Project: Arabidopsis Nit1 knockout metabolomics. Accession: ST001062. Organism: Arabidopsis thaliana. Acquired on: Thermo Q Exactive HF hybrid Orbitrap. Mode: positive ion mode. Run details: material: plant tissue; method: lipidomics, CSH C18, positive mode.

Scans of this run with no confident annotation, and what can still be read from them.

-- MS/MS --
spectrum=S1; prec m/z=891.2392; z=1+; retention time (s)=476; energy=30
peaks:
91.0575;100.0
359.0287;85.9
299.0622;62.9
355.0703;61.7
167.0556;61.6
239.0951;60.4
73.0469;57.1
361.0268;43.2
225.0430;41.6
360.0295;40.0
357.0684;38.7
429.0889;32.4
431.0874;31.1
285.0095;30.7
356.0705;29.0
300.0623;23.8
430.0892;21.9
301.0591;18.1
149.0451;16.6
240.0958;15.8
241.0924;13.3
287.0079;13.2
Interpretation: Likely siloxane background ion. Estimated probability 0.95.

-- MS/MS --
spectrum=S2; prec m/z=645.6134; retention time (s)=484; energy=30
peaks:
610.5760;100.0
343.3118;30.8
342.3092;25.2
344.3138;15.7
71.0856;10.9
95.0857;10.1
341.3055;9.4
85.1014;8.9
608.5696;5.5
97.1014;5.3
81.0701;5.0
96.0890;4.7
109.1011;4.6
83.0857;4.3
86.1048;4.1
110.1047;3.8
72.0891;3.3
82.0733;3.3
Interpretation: Candidate ion formulas, none certain: C38H81N2O5+ 0.21. Mass differences fit H2O + NH3 to 610.5760. Fragments with one fitting formula: 97.1014 C7H13+, 95.0857 C7H11+, 85.1014 C6H13+, 71.0856 C5H11+.

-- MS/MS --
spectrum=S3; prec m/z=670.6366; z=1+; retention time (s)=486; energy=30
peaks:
313.2737;100.0 C19H37O3+
81.0702;78.4 C6H9+
109.1011;28.1 C8H13+
341.3084;27.0 C24H39N+•
304.2227;25.5
95.0857;22.8 C7H11+
163.1484;22.6 C12H19+
97.1016;22.2 C7H13+
71.0855;21.8 C5H11+
83.0858;21.2 C6H11+
336.9762;18.7
175.9443;18.5
329.6643;17.9
91.0620;17.3
Interpretation: Ion formula probably C41H84NO5+. Estimated probability 0.71.

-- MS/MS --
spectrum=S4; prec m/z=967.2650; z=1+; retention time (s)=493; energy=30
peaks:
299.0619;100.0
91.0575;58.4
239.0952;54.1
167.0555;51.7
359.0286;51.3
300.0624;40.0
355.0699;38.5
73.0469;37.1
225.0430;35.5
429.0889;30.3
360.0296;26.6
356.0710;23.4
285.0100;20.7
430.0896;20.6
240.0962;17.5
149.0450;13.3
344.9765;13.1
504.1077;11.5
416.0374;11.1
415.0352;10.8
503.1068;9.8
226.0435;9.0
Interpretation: Likely siloxane background ion. Estimated probability 0.95.

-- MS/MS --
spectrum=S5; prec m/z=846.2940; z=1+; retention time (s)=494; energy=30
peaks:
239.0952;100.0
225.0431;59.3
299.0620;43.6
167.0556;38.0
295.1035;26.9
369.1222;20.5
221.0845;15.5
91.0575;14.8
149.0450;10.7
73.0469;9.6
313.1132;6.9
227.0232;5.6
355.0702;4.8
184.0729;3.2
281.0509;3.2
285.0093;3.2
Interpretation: Likely siloxane background ion. Estimated probability 0.95.

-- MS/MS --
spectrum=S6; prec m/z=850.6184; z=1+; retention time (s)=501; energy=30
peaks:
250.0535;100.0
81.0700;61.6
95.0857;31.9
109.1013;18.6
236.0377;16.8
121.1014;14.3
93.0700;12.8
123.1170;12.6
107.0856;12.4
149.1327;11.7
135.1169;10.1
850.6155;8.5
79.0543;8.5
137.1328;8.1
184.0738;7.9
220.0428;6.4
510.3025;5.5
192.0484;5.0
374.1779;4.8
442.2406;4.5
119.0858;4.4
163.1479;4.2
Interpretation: Fragments with one fitting formula: 149.1327 C11H17+, 137.1328 C10H17+, 135.1169 C10H15+, 123.1170 C9H15+, 121.1014 C9H13+, 109.1013 C8H13+, 107.0856 C8H11+, 95.0857 C7H11+, 93.0700 C7H9+, 81.0700 C6H9+, 79.0543 C6H7+.

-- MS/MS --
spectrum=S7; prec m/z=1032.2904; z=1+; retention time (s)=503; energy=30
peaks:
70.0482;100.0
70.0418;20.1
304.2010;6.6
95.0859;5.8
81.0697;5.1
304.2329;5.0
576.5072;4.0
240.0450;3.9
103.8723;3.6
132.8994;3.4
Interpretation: Fragments with one fitting formula: 95.0859 C7H11+, 81.0697 C6H9+.

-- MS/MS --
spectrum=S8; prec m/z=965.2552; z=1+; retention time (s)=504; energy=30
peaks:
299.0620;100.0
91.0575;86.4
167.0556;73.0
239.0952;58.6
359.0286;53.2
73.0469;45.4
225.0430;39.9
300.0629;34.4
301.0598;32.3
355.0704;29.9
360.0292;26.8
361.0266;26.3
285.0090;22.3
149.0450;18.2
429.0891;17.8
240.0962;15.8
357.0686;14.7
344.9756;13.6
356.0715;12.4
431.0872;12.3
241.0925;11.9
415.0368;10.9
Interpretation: Likely siloxane background ion. Estimated probability 0.95.

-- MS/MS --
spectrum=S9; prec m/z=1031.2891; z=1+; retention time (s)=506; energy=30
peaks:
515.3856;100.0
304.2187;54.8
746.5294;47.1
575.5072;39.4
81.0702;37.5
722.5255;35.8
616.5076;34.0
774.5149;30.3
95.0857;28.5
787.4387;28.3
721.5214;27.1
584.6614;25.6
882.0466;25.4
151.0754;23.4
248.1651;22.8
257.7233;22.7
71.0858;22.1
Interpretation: Fragments with one fitting formula: 95.0857 C7H11+, 81.0702 C6H9+, 71.0858 C5H11+.

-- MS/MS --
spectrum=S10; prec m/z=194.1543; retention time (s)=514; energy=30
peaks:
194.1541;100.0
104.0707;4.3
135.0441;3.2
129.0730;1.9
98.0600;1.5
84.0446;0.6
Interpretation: Ion formula probably C12H20NO+. This spectrum alone may not be enough to confirm it.

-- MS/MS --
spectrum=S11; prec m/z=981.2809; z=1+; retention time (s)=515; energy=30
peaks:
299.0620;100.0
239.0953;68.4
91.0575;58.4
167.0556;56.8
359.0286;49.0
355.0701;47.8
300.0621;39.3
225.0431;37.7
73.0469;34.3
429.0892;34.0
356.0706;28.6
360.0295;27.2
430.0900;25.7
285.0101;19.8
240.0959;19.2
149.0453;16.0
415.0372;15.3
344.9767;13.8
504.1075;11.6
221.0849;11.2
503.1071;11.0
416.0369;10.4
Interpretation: Likely siloxane background ion. Estimated probability 0.95.

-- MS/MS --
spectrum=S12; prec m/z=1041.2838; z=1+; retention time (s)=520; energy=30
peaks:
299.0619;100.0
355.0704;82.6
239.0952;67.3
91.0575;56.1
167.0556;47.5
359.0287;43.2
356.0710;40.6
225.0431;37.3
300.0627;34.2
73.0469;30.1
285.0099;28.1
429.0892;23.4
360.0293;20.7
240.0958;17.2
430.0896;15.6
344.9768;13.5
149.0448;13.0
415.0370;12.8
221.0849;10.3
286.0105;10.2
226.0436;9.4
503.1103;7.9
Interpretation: Likely siloxane background ion. Estimated probability 0.95.

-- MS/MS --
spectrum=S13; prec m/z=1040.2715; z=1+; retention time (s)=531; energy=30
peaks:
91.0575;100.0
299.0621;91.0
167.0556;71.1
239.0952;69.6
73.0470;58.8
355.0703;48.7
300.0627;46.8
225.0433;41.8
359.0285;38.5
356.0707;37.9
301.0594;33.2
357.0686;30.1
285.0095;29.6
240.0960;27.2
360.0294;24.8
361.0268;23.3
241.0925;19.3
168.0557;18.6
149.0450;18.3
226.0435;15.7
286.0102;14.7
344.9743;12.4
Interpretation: Likely siloxane background ion. Estimated probability 0.95.

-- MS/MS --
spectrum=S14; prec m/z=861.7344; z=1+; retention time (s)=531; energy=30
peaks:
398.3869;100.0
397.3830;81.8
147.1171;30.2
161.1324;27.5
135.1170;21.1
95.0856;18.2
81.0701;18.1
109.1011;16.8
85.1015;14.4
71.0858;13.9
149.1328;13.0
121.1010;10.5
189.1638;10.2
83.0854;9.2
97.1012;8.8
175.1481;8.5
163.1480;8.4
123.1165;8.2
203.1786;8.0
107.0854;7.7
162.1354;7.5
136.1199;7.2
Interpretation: Fragments with one fitting formula: 163.1480 C12H19+, 161.1324 C12H17+, 149.1328 C11H17+, 147.1171 C11H15+, 135.1170 C10H15+, 123.1165 C9H15+, 121.1010 C9H13+, 109.1011 C8H13+, 107.0854 C8H11+, 97.1012 C7H13+, 95.0856 C7H11+, 85.1015 C6H13+, 83.0854 C6H11+, 81.0701 C6H9+, 71.0858 C5H11+.

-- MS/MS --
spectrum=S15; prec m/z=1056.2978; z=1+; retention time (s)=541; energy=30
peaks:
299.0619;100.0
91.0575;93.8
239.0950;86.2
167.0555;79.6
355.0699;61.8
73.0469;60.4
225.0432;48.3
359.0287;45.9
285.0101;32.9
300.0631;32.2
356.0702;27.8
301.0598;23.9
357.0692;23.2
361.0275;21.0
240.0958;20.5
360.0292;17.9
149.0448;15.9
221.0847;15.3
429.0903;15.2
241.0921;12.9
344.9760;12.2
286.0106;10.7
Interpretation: Likely siloxane background ion. Estimated probability 0.95.

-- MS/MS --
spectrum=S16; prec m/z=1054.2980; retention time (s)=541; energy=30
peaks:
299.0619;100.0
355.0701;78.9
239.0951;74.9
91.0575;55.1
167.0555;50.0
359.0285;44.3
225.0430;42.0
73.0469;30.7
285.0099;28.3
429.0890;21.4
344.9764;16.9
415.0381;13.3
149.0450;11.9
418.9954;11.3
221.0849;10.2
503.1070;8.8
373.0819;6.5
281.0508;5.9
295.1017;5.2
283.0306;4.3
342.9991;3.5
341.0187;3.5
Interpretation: Likely siloxane background ion. Estimated probability 0.95.

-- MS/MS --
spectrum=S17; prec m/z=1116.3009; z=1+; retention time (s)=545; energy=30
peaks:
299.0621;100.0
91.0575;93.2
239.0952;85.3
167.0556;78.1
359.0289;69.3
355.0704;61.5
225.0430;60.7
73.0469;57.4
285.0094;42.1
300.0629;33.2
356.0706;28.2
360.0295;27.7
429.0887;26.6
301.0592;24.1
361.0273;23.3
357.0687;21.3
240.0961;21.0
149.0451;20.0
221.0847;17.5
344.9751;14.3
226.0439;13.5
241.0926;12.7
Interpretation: Likely siloxane background ion. Estimated probability 0.95.

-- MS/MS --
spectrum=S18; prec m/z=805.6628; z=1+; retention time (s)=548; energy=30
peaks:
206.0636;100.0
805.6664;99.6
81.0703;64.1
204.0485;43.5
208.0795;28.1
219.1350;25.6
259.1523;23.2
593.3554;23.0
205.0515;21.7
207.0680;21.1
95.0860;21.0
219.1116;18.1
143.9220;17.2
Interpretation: Fragments with one fitting formula: 95.0860 C7H11+, 81.0703 C6H9+.

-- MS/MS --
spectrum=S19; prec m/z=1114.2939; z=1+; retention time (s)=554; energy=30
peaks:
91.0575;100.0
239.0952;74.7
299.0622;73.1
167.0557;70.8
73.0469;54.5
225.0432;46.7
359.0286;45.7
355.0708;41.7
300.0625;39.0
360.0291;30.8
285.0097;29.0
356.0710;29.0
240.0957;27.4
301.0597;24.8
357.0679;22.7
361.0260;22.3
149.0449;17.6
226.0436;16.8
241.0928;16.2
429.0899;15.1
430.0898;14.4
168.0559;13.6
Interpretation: Likely siloxane background ion. Estimated probability 0.95.

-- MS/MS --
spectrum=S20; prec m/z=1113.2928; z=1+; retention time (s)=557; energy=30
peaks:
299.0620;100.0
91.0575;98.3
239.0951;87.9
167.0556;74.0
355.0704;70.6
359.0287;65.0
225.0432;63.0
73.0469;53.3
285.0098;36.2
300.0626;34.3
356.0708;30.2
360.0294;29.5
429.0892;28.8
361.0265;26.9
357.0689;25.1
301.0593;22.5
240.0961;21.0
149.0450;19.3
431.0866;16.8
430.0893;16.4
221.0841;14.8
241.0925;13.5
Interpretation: Likely siloxane background ion. Estimated probability 0.95.

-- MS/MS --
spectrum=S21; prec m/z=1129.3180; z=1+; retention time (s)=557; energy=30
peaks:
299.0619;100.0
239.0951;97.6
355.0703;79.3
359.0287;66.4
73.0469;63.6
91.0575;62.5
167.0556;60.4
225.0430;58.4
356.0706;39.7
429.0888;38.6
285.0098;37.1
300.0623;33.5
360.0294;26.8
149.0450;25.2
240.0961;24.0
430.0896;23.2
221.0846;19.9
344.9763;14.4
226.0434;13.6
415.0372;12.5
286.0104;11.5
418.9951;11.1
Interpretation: Likely siloxane background ion. Estimated probability 0.95.

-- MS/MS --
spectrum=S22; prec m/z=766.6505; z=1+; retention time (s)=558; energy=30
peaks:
151.0755;100.0 C9H11O2+
81.0700;74.5 C6H9+
95.0857;60.3 C7H11+
109.1014;41.9 C8H13+
149.1327;35.1 C11H17+
121.1013;34.6 C9H13+
123.1170;30.5 C9H15+
107.0856;27.9 C8H11+
135.1169;24.8 C10H15+
93.0701;19.6 C7H9+
163.1483;14.4 C12H19+
147.1170;14.4 C11H15+
119.0857;13.9 C9H11+
137.1326;13.5 C10H17+
161.1326;13.3 C12H17+
191.1068;12.1 C12H15O2+
177.1640;12.0 C13H21+
133.1013;11.1 C10H13+
175.1481;9.8 C13H19+
189.1635;9.7 C14H21+
79.0544;9.0 C6H7+
203.1800;8.6 C15H23+
Interpretation: [M+NH4]+ of C53H80O2; best candidate, uncertain: Plastoquinone, CC(C)=CCCC(C)=CCCC(C)=CCCC(C)=CCCC(C)=CCCC(C)=CCCC(C)=CCCC(C)=CCCC(C)=CCC1=CC(=O)C(C)=C(C)C1=O. Likely class: Prenol lipids. Estimated probability 0.67.
Ranked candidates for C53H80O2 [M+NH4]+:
- Plastoquinone, CC(C)=CCCC(C)=CCCC(C)=CCCC(C)=CCCC(C)=CCCC(C)=CCCC(C)=CCCC(C)=CCCC(C)=CCC1=CC(=O)C(C)=C(C)C1=O 67%
- not listed 33%
